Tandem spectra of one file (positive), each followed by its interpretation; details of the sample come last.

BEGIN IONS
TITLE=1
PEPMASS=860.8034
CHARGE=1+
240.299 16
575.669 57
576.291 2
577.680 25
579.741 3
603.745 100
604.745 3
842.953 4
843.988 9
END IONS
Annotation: Best ion formula, uncertain: C55H106NO5+. This scan alone may not settle the call. It comes off at 72.2 min.

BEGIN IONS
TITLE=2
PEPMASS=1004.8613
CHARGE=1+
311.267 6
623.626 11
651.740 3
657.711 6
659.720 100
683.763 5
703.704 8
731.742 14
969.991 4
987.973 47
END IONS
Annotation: Best ion formula, uncertain: C65H114NO6+. This scan alone may not settle the call. It comes off at 71.7 min.

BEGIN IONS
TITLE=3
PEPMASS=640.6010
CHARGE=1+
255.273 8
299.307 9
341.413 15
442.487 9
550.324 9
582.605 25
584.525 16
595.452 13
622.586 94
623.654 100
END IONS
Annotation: Best ion formula, uncertain: C43H78NO2+. It comes off at 72.4 min.

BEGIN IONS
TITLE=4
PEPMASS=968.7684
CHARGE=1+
95.085 89 C7H11+
109.101 85 C8H13+
123.117 49 C9H15+
173.132 100 C13H17+
261.257 73 C19H33+
619.565 86 C40H75O4+
645.488 78 C43H65O4+
653.550 50 C43H73O4+
667.564 74 C44H75O4+
681.582 48 C45H77O4+
END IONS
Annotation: C63H102NO6+; most likely C63H98O6 as [M+NH4]+. No structure assigned. It comes off at 72.1 min.
Ranked candidates for C63H98O6 [M+NH4]+: CC(C)C1C=C2CCC3C(C)(C(=O)OCC(COC(=O)C4(C)CCCC5(C)C6CCC(C(C)C)C=C6CCC45)OC(=O)C4(C)CCCC5(C)C6CCC(C(C)C)C=C6CCC45)CCCC3(C)C2CC1: 0.08; something else: 0.92

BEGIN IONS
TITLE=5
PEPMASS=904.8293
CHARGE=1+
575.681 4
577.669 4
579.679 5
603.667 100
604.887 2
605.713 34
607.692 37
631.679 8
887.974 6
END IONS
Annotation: Best ion formula, uncertain: C57H110NO6+. It comes off at 72.2 min.

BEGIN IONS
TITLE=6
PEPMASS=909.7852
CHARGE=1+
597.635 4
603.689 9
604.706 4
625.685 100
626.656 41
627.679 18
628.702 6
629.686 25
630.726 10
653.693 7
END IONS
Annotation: The ion is C57H106NaO6+. This scan alone may not settle the call. It comes off at 72.1 min.

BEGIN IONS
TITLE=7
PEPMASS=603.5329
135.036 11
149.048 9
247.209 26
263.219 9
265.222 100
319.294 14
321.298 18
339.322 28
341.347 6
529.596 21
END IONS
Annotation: Best ion formula, uncertain: C39H71O4+. Some main peaks are unassigned, so the spectrum may be mixed. It comes off at 71.9 min.

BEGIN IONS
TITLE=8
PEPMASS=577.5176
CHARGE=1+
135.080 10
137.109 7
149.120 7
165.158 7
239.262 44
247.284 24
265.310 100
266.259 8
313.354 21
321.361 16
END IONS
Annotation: The ion is C37H69O4+. This scan alone may not settle the call. Some main peaks are unassigned, so the spectrum may be mixed. It comes off at 71.9 min.

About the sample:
Sample origin: Papio anubis
Acquired on: LTQ Orbitrap Velos (Thermo Scientific)
Preparation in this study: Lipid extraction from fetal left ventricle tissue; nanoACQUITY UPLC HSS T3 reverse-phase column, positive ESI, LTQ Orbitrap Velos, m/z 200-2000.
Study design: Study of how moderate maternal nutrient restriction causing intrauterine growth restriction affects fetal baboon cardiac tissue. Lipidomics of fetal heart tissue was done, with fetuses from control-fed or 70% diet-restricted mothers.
Material: fetal cardiac tissue
Data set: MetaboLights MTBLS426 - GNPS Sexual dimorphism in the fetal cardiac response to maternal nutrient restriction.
Keywords: Papio anubis
